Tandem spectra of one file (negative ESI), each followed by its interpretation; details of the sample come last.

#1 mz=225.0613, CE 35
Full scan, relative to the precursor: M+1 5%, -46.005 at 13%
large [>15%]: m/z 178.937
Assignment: Composition C7H13O8-; not identified further. A better scan would help confirm this. Some main peaks are unassigned, so the spectrum may be mixed. Eluted at 18.9 min.

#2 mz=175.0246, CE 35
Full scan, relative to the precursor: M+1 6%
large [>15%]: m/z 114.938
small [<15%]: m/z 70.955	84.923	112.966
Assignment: Composition C6H7O6-; not identified further. A better scan would help confirm this. Some main peaks are unassigned, so the spectrum may be mixed. Eluted at 18.3 min.

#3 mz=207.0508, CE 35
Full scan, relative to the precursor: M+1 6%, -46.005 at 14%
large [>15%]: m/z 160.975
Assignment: Composition C7H11O7-; not identified further. A better scan would help confirm this. Some main peaks are unassigned, so the spectrum may be mixed. Eluted at 18.6 min.

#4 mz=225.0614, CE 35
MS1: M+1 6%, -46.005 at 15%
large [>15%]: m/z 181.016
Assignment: Best ion formula, uncertain: C7H13O8-. Another ion of the same compound would help confirm this. Some main peaks are unassigned, so the spectrum may be mixed. Eluted at 18.5 min.

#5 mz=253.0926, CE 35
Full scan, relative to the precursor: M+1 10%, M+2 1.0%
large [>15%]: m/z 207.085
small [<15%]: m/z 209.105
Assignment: Best ion formula, uncertain: C9H17O8-. Eluted at 18.3 min.

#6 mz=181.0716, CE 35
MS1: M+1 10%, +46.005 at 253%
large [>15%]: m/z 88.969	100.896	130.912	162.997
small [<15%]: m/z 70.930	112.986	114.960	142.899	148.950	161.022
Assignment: Composition C6H13O6-; not identified further. A better scan would help confirm this. Some main peaks are unassigned, so the spectrum may be mixed. Eluted at 18.8 min.

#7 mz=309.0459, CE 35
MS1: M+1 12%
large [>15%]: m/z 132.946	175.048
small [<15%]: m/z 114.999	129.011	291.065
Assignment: Reads as inorganic or metal-containing ion. A better scan would help confirm this. Confidence 0.78. Eluted at 18.3 min.

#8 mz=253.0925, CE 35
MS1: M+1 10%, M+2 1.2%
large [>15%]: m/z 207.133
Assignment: Best ion formula, uncertain: C9H17O8-. Some main peaks are unassigned, so the spectrum may be mixed. Eluted at 18.8 min.

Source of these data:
Listed for the study as a whole: Petroselinum crispum, blank sample
Instrument: LTQ-FT (Thermo Fisher Scientific)
Run details: cultivar: Paramount; tissue: shoot; treatment: cultivation shelf grown; organism: Petroselinum crispum
Data set: LC-MS analysis of parsley
